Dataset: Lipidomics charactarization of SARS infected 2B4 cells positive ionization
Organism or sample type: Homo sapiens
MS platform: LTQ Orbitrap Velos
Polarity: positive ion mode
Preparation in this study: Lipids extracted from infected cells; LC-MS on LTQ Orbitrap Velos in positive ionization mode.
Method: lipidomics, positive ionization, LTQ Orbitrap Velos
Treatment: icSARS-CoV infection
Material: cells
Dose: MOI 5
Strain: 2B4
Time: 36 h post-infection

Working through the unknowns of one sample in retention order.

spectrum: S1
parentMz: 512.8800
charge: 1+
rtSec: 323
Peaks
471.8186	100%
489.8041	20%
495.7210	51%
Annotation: Likely inorganic or metal-containing ion. (p = 0.65)

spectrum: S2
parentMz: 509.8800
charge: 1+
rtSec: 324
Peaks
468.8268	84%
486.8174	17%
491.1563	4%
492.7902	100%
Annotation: Likely inorganic or metal-containing ion. A better scan would help confirm this. (p = 0.76)

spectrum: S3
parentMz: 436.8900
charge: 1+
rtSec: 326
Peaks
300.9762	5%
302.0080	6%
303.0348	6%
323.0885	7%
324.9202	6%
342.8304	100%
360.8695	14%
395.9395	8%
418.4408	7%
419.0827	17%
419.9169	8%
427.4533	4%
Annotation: Likely inorganic or metal-containing ion. A better scan would help confirm this. (p = 0.78)

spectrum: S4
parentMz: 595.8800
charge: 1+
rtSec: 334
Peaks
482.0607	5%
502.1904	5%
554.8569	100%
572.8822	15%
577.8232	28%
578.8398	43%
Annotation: Likely inorganic or metal-containing ion. A better scan would help confirm this. (p = 0.78)

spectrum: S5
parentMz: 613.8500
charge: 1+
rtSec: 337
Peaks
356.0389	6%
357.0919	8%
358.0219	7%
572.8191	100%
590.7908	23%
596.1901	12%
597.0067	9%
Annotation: Likely inorganic or metal-containing ion. A better scan would help confirm this. (p = 0.62)

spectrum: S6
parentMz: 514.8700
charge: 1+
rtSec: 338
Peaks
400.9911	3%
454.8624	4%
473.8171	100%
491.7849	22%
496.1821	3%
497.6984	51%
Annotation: Likely inorganic or metal-containing ion. (p = 0.80)

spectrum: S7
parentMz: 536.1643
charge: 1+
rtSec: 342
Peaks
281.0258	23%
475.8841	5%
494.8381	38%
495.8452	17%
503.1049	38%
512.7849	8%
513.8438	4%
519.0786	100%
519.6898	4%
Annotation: Likely siloxane background ion. A better scan would help confirm this. (p = 0.93)

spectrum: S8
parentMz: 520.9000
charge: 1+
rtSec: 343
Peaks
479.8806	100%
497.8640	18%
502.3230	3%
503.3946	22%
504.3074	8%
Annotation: Likely inorganic or metal-containing ion. A better scan would help confirm this. (p = 0.67)
